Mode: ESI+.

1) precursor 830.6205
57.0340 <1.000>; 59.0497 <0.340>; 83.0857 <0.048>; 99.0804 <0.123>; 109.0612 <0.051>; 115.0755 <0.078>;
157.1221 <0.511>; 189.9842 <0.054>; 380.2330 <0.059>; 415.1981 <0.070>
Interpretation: Ion C42H88NO14+, likely [M+NH4]+ of C42H84O14; structure open. Elutes at 7.5 min.
Annotated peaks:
  157.1221 C9H17O2+
  115.0755 C6H11O2+
  99.0804 C6H11O+
  83.0857 C6H11+
  59.0497 C3H7O+
  57.0340 C3H5O+
Candidates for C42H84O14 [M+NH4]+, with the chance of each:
  C=CCOC(C)COC(C)COC(C)COC(C)COC(C)COC(C)COC(C)COC(C)COC(C)COC(C)COC(C)COC(C)COC(C)CO (in silico) 0.15
  C=CCOCC(C)OCC(C)OCC(C)OCC(C)OCC(C)OCC(C)OCC(C)OCC(C)OCC(C)OCC(C)OCC(C)OCC(C)OCC(C)O (in silico) 0.06
  something else 0.79

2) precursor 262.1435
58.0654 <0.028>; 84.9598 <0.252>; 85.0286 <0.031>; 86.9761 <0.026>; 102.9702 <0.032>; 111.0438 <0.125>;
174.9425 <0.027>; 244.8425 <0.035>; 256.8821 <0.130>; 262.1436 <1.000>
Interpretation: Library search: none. Formula: undetermined. Fragments with one fitting formula: 111.0438 C6H7O2+, 85.0286 C4H5O2+, 58.0654 C3H8N+. Elutes at 6.5 min.

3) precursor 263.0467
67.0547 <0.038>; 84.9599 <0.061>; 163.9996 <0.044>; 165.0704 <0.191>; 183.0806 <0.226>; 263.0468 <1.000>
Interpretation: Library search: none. Ranked ion formulas (unconfirmed): C13H12O4P+, score 0.65. The first would be C13H11O4P as [M+H]+. Under C13H12O4P+: fragments: 183.0806 C13H11O+, 165.0704 C13H9+, 67.0547 C5H7+. Precursor loses HPO3 to 183.0806, H3PO4 to 165.0704. Elutes at 7.4 min.

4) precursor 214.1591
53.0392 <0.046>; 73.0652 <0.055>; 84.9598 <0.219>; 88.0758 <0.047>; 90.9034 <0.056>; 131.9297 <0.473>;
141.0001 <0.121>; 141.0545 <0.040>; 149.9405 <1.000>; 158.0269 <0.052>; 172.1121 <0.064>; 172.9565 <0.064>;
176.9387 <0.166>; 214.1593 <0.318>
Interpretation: Likely inorganic or metal-containing ion. Elutes at 6.9 min.

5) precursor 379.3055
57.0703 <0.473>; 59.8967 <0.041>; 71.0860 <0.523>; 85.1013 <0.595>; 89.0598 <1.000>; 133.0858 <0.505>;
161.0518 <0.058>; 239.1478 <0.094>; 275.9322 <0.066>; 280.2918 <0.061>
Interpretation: [M+H]+ of C20H42O6; a weak lead is 2-[2-[2-[2-(2-decoxyethoxy)ethoxy]ethoxy]ethoxy]ethanol, CCCCCCCCCCOCCOCCOCCOCCOCCO or something close to it. Likely class: Organooxygen compounds. Elutes at 6.1 min.
Annotated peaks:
  133.0858 C6H13O3+
  89.0598 C4H9O2+
  85.1013 C6H13+
  71.0860 C5H11+
  57.0703 C4H9+
Candidates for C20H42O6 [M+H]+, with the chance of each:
  2-[2-[2-[2-(2-decoxyethoxy)ethoxy]ethoxy]ethoxy]ethanol, CCCCCCCCCCOCCOCCOCCOCCOCCO 0.61
  CCCCCCC(C)CCOCCOCCOCCOCCOCCO 0.03
  something else 0.36

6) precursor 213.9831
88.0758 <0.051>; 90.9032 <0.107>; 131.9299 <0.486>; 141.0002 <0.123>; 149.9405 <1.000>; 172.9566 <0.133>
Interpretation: Likely inorganic or metal-containing ion. Elutes at 7.6 min.

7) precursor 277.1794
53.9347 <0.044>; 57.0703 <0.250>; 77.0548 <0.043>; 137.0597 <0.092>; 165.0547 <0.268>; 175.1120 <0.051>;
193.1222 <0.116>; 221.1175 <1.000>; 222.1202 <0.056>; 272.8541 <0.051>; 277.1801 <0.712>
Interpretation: Ion C17H25O3+, likely [M+H]+ of C17H24O3; structure open. Elutes at 6.1 min.
Annotated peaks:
  277.1801 C17H25O3+ precursor
  221.1175 C13H17O3+ loss of C4H8
  193.1222 C12H17O2+ loss of C5H8O
  175.1120 C12H15O+
  165.0547 C9H9O3+
  137.0597 C8H9O2+
  57.0703 C4H9+

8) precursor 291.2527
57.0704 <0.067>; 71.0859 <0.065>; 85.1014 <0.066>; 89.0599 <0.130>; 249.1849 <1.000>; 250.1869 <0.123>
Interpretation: Ion formula C16H35O4+; adduct and structure open. Some main peaks are unassigned, so the spectrum may be mixed. Elutes at 6.0 min.

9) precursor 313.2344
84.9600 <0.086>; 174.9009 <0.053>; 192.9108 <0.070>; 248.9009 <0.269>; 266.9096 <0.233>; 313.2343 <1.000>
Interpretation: Ion formula C16H34NaO4+; adduct and structure open. Another ion of the same compound would help confirm this. Elutes at 6.1 min.

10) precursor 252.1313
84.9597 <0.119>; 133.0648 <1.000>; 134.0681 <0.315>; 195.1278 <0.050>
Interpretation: Ion formula probably C14H19O4+. What was isolated is the M+1 isotope of that ion. Elutes at 6.3 min.

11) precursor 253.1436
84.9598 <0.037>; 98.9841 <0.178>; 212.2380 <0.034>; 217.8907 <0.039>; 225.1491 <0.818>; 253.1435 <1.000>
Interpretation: Ion formula C14H21O4+; adduct and structure open. A better scan would help confirm this. Elutes at 5.3 min.
Annotated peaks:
  253.1435 C14H21O4+ precursor
  225.1491 C13H21O3+ loss of CO

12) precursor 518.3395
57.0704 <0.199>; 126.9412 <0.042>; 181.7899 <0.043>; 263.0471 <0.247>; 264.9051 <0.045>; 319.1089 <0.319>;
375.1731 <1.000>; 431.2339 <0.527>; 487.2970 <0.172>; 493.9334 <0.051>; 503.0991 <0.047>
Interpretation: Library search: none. Ranked ion formulas (unconfirmed): C30H49NO4P+, score 0.79. The first would be C30H48NO4P as [M+H]+. Under C30H49NO4P+: assigned ions: 487.2970 C29H44O4P+, 431.2339 C25H36O4P+, 375.1731 C21H28O4P+, 319.1089 C17H20O4P+, 263.0471 C13H12O4P+, 57.0704 C4H9+. Precursor loses CH5N to 487.2970. Elutes at 7.4 min.

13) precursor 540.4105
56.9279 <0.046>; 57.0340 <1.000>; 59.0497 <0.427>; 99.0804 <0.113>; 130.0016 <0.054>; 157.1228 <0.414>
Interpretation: Ion C27H58NO9+, likely [M+NH4]+ of C27H54O9; structure open. Likely class: Organooxygen compounds. Elutes at 6.0 min.
Annotated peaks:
  157.1228 C9H17O2+
  99.0804 C6H11O+
  59.0497 C3H7O+
  57.0340 C3H5O+
Candidates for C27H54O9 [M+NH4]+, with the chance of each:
  C=CCOCC(C)OCC(C)OCC(C)OCC(C)OCC(C)OCC(C)OCC(C)OCC(C)O (in silico) 0.19
  C=CCOC(C)COC(C)COC(C)COC(C)COC(C)COC(C)COC(C)COC(C)CO (in silico) 0.03
  something else 0.78

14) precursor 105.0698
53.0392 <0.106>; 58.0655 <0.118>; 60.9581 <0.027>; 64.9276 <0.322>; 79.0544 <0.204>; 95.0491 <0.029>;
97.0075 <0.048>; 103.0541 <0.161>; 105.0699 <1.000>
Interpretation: Ion formula C8H9+; adduct and structure open. A better scan would help confirm this. Elutes at 6.3 min.

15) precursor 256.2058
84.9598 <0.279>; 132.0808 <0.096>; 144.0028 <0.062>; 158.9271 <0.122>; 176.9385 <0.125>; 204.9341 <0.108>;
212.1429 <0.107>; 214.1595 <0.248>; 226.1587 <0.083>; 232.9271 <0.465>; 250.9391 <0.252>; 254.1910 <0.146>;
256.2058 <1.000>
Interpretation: Ion formula probably C18H26N+. Elutes at 6.5 min.

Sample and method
Sample origin: Homo sapiens
Instrument: Q Exactive
Sample metadata: extract: 80% methanol; material: saliva; time: 10:00 h
Data set: SEED - Saliva Dataset
Accession: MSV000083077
